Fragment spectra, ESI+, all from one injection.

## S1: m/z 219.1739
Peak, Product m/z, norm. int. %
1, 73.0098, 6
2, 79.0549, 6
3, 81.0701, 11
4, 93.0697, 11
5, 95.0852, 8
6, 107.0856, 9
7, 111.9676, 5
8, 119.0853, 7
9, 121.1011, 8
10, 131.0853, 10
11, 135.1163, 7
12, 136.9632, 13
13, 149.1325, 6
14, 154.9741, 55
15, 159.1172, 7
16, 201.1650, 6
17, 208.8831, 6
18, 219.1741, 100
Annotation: The ion is C15H23O+. Estimated probability 0.96. RT 7.2 min.
Peak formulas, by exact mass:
219.1741 C15H23O+ precursor
159.1172 C12H15+
149.1325 C11H17+
135.1163 C10H15+
131.0853 C10H11+
121.1011 C9H13+
119.0853 C9H11+
107.0856 C8H11+
95.0852 C7H11+
93.0697 C7H9+
81.0701 C6H9+
79.0549 C6H7+

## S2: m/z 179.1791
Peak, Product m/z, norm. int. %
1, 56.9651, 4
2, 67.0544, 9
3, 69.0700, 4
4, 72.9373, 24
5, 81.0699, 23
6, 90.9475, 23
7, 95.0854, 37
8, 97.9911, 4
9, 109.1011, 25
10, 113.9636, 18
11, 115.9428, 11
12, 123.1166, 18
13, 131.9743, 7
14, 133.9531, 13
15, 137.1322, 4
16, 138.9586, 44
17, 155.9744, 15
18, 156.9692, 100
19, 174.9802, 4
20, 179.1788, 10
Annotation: The ion is C13H23+. This scan alone may not settle the call. Some main peaks are unassigned, so the spectrum may be mixed. RT 6.3 min.

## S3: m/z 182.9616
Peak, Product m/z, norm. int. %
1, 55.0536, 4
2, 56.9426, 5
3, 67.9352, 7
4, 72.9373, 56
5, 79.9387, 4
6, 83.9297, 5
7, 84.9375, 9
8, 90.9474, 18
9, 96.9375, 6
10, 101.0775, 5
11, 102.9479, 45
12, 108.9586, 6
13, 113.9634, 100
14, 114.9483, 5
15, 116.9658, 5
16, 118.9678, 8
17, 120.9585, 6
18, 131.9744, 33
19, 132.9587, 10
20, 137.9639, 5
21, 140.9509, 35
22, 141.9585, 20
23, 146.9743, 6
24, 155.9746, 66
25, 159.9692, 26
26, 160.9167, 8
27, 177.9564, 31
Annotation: Likely inorganic or metal-containing ion. Estimated probability 0.80. RT 12.3 min.

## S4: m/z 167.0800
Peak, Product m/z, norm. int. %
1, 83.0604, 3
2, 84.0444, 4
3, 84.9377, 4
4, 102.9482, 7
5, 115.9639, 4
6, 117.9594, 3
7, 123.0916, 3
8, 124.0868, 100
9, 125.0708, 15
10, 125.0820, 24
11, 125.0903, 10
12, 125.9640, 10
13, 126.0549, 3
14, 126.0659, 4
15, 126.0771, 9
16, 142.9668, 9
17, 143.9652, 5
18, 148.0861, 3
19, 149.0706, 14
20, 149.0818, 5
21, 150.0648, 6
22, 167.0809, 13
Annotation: Losses from the precursor: H2O to 149.0706. Fragments with one fitting formula: 125.0820 C5H9N4+, 125.0708 C6H9N2O+. Formula: undetermined. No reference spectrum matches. RT 11.8 min.

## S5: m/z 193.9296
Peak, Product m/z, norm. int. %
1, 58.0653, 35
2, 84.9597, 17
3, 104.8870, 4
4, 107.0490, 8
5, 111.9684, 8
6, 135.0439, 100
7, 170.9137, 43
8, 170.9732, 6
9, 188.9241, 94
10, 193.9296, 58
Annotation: Formula: undetermined. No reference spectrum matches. RT 12.3 min.

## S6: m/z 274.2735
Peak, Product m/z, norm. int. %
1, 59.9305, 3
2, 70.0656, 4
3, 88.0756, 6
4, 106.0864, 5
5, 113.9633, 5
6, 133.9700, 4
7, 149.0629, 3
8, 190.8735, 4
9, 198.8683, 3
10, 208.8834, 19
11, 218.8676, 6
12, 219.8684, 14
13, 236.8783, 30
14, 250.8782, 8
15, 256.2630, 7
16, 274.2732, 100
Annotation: The ion is C16H36NO2+. RT 11.9 min.

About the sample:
Species: Mus musculus
Acquired on: Q Exactive
This injection: latitude and longitude as deposited: 42.06 N, 87.67 W; time: post stress; treatment: MV; extract: methanol-water (1:1); strain: C57BL/6N; material: stool; sleep: ad libitum; method: C18 reverse phase, positive mode, Q Exactive
Project: ONR Primary - Stool
MassIVE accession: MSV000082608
